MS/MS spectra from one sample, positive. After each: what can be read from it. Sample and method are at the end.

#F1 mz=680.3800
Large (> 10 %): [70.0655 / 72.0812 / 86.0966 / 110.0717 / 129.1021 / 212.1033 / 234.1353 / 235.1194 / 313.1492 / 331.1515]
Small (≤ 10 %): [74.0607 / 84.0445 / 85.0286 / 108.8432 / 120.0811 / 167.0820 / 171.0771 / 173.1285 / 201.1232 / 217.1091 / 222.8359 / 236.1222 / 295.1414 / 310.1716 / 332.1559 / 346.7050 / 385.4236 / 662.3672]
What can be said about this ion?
By mass alone: 120.0811 C8H10N+, 86.0966 C5H12N+, 84.0445 C4H6NO+, 74.0607 C3H8NO+, 72.0812 C4H10N+, 70.0655 C4H8N+. Commonly read as 86.0966 (leucine or isoleucine immonium), 70.0655 (proline immonium), though other structures fit. Formula: undetermined. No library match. Observed at 108 s.

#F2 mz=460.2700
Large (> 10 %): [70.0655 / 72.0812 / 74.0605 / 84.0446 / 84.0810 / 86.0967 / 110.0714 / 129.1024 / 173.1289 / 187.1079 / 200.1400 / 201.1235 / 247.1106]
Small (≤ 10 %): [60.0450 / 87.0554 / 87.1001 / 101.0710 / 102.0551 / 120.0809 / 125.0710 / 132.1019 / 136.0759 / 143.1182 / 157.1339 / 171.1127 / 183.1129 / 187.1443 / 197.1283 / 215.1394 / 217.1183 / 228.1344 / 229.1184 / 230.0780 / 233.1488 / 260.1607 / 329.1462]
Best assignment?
By mass alone: 157.1339 C8H17N2O+, 143.1182 C7H15N2O+, 120.0809 C8H10N+, 102.0551 C4H8NO2+, 101.0710 C4H9N2O+, 87.0554 C3H7N2O+, 86.0967 C5H12N+, 84.0810 C5H10N+, 84.0446 C4H6NO+, 74.0605 C3H8NO+, 72.0812 C4H10N+, 70.0655 C4H8N+, 60.0450 C2H6NO+. Commonly read as 86.0967 (leucine or isoleucine immonium), 84.0810 (lysine or pipecolate immonium), 70.0655 (proline immonium), though other structures fit. Formula: undetermined. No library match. Observed at 112 s.

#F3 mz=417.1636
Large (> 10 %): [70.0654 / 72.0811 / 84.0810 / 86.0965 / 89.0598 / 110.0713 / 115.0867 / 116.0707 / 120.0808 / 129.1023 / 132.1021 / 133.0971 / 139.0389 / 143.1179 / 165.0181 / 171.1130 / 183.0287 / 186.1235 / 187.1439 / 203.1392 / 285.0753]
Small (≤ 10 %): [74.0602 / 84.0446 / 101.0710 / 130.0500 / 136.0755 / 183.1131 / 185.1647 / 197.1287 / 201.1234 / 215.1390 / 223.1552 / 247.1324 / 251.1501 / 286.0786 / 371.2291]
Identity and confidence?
By mass alone: 133.0971 C5H13N2O2+, 130.0500 C5H8NO3+, 120.0808 C8H10N+, 116.0707 C5H10NO2+, 115.0867 C5H11N2O+, 101.0710 C4H9N2O+, 89.0598 C4H9O2+, 86.0965 C5H12N+, 84.0810 C5H10N+, 84.0446 C4H6NO+, 74.0602 C3H8NO+, 72.0811 C4H10N+, 70.0654 C4H8N+. Commonly read as 120.0808 (phenylalanine immonium), 86.0965 (leucine or isoleucine immonium), 70.0654 (proline immonium), though other structures fit. Formula: undetermined. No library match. Observed at 122 s.

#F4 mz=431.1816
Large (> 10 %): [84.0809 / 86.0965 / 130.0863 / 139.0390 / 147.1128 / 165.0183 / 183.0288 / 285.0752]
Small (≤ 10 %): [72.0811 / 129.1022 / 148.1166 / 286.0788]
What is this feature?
C22H27N2O7+; most likely C22H26N2O7 as [M+H]+. No structure assigned. Estimated probability 0.89. Observed at 124 s.
Peak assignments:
- 72.0811 C4H10N+
- 84.0809 C5H10N+
- 86.0965 C5H12N+
- 129.1022 C6H13N2O+
- 130.0863 C6H12NO2+
- 139.0390 C7H7O3+
- 147.1128 C6H15N2O2+
- 165.0183 C8H5O4+
- 183.0288 C8H7O5+
- 285.0752 C16H13O5+

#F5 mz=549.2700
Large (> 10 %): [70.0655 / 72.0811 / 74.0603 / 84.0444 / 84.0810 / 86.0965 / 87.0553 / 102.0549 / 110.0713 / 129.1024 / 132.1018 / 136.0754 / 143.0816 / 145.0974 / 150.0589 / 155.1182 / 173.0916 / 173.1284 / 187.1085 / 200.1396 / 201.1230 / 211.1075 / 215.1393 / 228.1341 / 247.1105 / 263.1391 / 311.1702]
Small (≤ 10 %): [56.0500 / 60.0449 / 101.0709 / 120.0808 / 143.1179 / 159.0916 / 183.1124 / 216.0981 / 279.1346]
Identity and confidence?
By mass alone: 173.0916 C7H13N2O3+, 155.1182 C8H15N2O+, 145.0974 C6H13N2O2+, 143.0816 C6H11N2O2+, 120.0808 C8H10N+, 102.0549 C4H8NO2+, 101.0709 C4H9N2O+, 87.0553 C3H7N2O+, 86.0965 C5H12N+, 84.0810 C5H10N+, 84.0444 C4H6NO+, 74.0603 C3H8NO+, 72.0811 C4H10N+, 70.0655 C4H8N+, 56.0500 C3H6N+. Commonly read as 86.0965 (leucine or isoleucine immonium), 84.0810 (lysine or pipecolate immonium), 70.0655 (proline immonium), though other structures fit. Formula: undetermined. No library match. Observed at 124 s.

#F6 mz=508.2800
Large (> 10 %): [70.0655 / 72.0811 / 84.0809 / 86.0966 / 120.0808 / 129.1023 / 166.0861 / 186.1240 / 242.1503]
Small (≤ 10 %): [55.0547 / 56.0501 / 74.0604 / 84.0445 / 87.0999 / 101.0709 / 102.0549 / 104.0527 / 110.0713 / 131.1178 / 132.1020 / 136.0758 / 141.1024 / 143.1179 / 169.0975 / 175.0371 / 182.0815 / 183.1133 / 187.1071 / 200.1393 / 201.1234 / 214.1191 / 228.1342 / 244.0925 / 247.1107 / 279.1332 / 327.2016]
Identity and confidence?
By mass alone: 120.0808 C8H10N+, 101.0709 C4H9N2O+, 86.0966 C5H12N+, 84.0809 C5H10N+, 84.0445 C4H6NO+, 74.0604 C3H8NO+, 72.0811 C4H10N+, 70.0655 C4H8N+. Commonly read as 120.0808 (phenylalanine immonium), 86.0966 (leucine or isoleucine immonium), 70.0655 (proline immonium), though other structures fit. Tentative formulas, best first: C29H38N3O5+, score 0.12. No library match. Observed at 128 s.

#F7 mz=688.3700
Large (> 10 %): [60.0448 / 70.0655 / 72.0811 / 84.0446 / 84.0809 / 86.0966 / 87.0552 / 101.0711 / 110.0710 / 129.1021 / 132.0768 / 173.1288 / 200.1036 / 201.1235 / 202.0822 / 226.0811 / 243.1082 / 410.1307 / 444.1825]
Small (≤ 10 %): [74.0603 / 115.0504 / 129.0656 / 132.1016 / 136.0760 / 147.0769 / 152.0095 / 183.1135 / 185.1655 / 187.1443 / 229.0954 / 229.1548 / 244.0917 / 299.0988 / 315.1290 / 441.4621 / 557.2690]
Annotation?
By mass alone: 136.0760 C8H10NO+, 129.0656 C5H9N2O2+, 115.0504 C4H7N2O2+, 110.0710 C5H8N3+, 101.0711 C4H9N2O+, 87.0552 C3H7N2O+, 86.0966 C5H12N+, 84.0809 C5H10N+, 84.0446 C4H6NO+, 74.0603 C3H8NO+, 72.0811 C4H10N+, 70.0655 C4H8N+, 60.0448 C2H6NO+. Commonly read as 110.0710 (histidine immonium), 86.0966 (leucine or isoleucine immonium), 84.0809 (lysine or pipecolate immonium), though other structures fit. Formula: undetermined. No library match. Observed at 128 s.

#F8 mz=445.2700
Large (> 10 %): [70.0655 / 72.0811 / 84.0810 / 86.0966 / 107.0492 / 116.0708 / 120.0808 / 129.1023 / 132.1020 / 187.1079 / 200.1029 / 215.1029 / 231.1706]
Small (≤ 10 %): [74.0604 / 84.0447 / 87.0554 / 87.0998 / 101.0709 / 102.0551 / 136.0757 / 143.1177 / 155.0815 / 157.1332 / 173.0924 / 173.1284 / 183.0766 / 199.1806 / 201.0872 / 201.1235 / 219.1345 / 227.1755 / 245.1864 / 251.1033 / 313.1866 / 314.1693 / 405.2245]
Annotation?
By mass alone: 120.0808 C8H10N+, 116.0708 C5H10NO2+, 86.0966 C5H12N+, 84.0810 C5H10N+, 84.0447 C4H6NO+, 74.0604 C3H8NO+, 72.0811 C4H10N+, 70.0655 C4H8N+. Commonly read as 86.0966 (leucine or isoleucine immonium), 84.0810 (lysine or pipecolate immonium), 70.0655 (proline immonium), though other structures fit. Tentative formulas, best first: C25H37N2O5+, score 0.38. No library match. Observed at 138 s.

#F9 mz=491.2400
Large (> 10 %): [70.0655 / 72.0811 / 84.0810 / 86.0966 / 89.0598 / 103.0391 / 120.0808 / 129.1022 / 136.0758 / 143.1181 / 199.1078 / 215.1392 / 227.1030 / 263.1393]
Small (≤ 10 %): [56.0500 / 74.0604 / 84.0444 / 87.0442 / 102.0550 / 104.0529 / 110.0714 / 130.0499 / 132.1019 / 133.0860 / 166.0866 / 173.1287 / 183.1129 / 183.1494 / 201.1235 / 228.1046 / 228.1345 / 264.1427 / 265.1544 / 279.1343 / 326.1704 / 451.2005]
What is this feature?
By mass alone: 143.1181 C7H15N2O+, 130.0499 C5H8NO3+, 120.0808 C8H10N+, 103.0391 C4H7O3+, 89.0598 C4H9O2+, 86.0966 C5H12N+, 84.0810 C5H10N+, 84.0444 C4H6NO+, 74.0604 C3H8NO+, 72.0811 C4H10N+, 70.0655 C4H8N+. Commonly read as 86.0966 (leucine or isoleucine immonium), 70.0655 (proline immonium), though other structures fit. Formula: undetermined. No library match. Observed at 138 s.

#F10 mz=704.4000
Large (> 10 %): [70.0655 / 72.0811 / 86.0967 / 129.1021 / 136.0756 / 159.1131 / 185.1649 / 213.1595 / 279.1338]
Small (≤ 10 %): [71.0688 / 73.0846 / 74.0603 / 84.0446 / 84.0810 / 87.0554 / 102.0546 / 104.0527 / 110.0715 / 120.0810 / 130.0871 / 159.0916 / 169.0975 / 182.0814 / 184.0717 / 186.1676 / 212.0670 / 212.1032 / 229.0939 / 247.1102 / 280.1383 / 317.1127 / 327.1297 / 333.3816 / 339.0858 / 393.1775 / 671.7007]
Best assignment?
Ion formula probably C34H54N7O9+. The call may need more than this one scan. Estimated probability 0.65. Observed at 140 s.
Peak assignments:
- 70.0655 C4H8N+
- 72.0811 C4H10N+
- 74.0603 C3H8NO+
- 84.0446 C4H6NO+
- 84.0810 C5H10N+
- 86.0967 C5H12N+
- 87.0554 C3H7N2O+
- 102.0546 C4H8NO2+
- 110.0715 C5H8N3+
- 120.0810 C8H10N+
- 129.1021 C6H13N2O+
- 130.0871 C6H12NO2+
- 136.0756 C8H10NO+
- 159.0916 C10H11N2+
- 159.1131 C7H15N2O2+
- 169.0975 C8H13N2O2+
- 182.0814 C9H12NO3+
- 184.0717 C7H10N3O3+
- 185.1649 C10H21N2O+
- 212.1032 C9H14N3O3+
- 213.1595 C11H21N2O2+
- 229.0939 C8H13N4O4+
- 279.1338 C14H19N2O4+
- 317.1127 C16H17N2O5+
- 327.1297 C13H19N4O6+
- 393.1775 C18H25N4O6+
Structure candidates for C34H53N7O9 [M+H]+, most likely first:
- CC(C)CC(N)C(=O)N1CCCC1C(=O)NC(Cc1ccccc1)C(=O)NC(CO)C(=O)NC(CCC(N)=O)C(=O)NC(CC(C)C)C(=O)O (0.35)
- other (0.65)

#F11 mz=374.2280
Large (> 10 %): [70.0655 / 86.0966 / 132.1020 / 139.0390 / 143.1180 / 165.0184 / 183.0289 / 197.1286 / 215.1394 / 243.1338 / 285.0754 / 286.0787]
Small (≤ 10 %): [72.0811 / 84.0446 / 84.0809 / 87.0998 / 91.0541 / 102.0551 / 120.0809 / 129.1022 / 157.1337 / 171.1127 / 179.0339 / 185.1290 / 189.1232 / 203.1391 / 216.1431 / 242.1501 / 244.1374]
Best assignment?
Ion formula probably C17H32N3O6+. Estimated probability 0.59. Observed at 143 s.
Peak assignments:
- 70.0655 C4H8N+
- 72.0811 C4H10N+
- 84.0446 C4H6NO+
- 84.0809 C5H10N+
- 86.0966 C5H12N+
- 91.0541 C7H7+
- 102.0551 C4H8NO2+
- 120.0809 C8H10N+
- 129.1022 C6H13N2O+
- 132.1020 C6H14NO2+
- 139.0390 C7H7O3+
- 143.1180 C7H15N2O+
- 157.1337 C8H17N2O+
- 165.0184 C8H5O4+
- 171.1127 C8H15N2O2+
- 179.0339 C9H7O4+
- 183.0289 C8H7O5+
- 197.1286 C10H17N2O2+
- 203.1391 C9H19N2O3+
- 215.1394 C10H19N2O3+
- 243.1338 C11H19N2O4+
Structure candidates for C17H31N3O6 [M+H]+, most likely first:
- Leu-Glu-Ile, CCC(C)C(NC(=O)C(CCC(=O)O)NC(=O)C(N)CC(C)C)C(=O)O (0.14)
- Ile-Glu-Ile, CCC(C)C(N)C(=O)NC(CCC(=O)O)C(=O)NC(C(=O)O)C(C)CC (0.09)
- Leu-Glu-Leu, CC(C)CC(N)C(=O)NC(CCC(=O)O)C(=O)NC(CC(C)C)C(=O)O (0.08)
- Ile-Glu-Leu, CCC(C)C(N)C(=O)NC(CCC(=O)O)C(=O)NC(CC(C)C)C(=O)O (0.05)
- other (0.64)

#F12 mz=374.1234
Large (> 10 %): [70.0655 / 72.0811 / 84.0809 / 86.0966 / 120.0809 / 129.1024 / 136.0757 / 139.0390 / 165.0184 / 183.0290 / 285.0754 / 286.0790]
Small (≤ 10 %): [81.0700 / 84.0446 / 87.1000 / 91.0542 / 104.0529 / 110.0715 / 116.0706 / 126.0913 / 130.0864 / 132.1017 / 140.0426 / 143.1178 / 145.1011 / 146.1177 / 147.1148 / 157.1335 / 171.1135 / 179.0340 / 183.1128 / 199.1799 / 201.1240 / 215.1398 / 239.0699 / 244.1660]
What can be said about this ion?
Ion formula probably C19H20NO7+. Estimated probability 0.76. Observed at 146 s.
Peak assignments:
- 70.0655 C4H8N+
- 72.0811 C4H10N+
- 84.0446 C4H6NO+
- 84.0809 C5H10N+
- 86.0966 C5H12N+
- 91.0542 C7H7+
- 120.0809 C8H10N+
- 136.0757 C8H10NO+
- 139.0390 C7H7O3+
- 165.0184 C8H5O4+
- 179.0340 C9H7O4+
- 183.0290 C8H7O5+
- 239.0699 C15H11O3+
- 285.0754 C16H13O5+

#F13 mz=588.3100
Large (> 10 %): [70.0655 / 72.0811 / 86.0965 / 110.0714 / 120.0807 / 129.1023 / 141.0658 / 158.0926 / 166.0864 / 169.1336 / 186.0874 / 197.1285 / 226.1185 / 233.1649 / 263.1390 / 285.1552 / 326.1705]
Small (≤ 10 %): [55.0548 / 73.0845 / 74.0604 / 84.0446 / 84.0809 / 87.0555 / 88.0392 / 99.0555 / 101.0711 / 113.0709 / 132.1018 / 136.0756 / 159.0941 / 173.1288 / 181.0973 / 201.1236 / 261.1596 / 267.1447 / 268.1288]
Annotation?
By mass alone: 141.0658 C6H9N2O2+, 120.0807 C8H10N+, 113.0709 C5H9N2O+, 99.0555 C4H7N2O+, 88.0392 C3H6NO2+, 87.0555 C3H7N2O+, 86.0965 C5H12N+, 84.0809 C5H10N+, 84.0446 C4H6NO+, 74.0604 C3H8NO+, 72.0811 C4H10N+, 70.0655 C4H8N+, 55.0548 C4H7+. Commonly read as 120.0807 (phenylalanine immonium), 86.0965 (leucine or isoleucine immonium), 70.0655 (proline immonium), though other structures fit. Formula: undetermined. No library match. Observed at 148 s.

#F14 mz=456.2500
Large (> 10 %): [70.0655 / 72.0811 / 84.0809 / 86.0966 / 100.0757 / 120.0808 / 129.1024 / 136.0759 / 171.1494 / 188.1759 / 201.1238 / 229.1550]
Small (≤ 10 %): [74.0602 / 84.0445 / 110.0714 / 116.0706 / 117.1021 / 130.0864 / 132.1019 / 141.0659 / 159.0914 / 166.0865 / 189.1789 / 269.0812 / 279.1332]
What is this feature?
Ion formula probably C25H34N3O5+. Estimated probability 0.55. Observed at 152 s.
Peak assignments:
- 70.0655 C4H8N+
- 72.0811 C4H10N+
- 74.0602 C3H8NO+
- 84.0445 C4H6NO+
- 84.0809 C5H10N+
- 86.0966 C5H12N+
- 100.0757 C5H10NO+
- 110.0714 C5H8N3+
- 116.0706 C5H10NO2+
- 117.1021 C5H13N2O+
- 120.0808 C8H10N+
- 129.1024 C6H13N2O+
- 136.0759 C8H10NO+
- 141.0659 C6H9N2O2+
- 159.0914 C10H11N2+
- 166.0865 C9H12NO2+
- 171.1494 C9H19N2O+
- 188.1759 C9H22N3O+
- 201.1238 C9H17N2O3+
- 229.1550 C11H21N2O3+
- 269.0812 C16H13O4+
- 279.1332 C14H19N2O4+

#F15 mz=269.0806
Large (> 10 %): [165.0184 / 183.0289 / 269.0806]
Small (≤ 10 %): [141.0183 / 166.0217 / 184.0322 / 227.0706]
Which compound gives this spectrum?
Ion formula probably C16H13O4+. Observed at 154 s.

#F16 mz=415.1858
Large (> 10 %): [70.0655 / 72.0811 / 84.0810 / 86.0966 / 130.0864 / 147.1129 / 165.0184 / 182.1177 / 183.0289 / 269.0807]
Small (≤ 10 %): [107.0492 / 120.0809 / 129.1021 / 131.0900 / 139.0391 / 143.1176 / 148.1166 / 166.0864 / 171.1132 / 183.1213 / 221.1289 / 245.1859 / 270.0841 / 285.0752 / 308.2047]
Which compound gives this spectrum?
C22H27N2O6+; most likely C22H26N2O6 as [M+H]+. No structure assigned. Estimated probability 0.79. Observed at 156 s.
Peak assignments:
- 70.0655 C4H8N+
- 72.0811 C4H10N+
- 84.0810 C5H10N+
- 86.0966 C5H12N+
- 120.0809 C8H10N+
- 129.1021 C6H13N2O+
- 130.0864 C6H12NO2+
- 147.1129 C6H15N2O2+
- 165.0184 C8H5O4+
- 182.1177 C10H16NO2+
- 183.0289 C8H7O5+
- 221.1289 C12H17N2O2+
- 269.0807 C16H13O4+
- 285.0752 C16H13O5+

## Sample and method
Source: Rattus norvegicus
MS platform: Q Exactive
Material: feces
Title: ONR RatStudy
MassIVE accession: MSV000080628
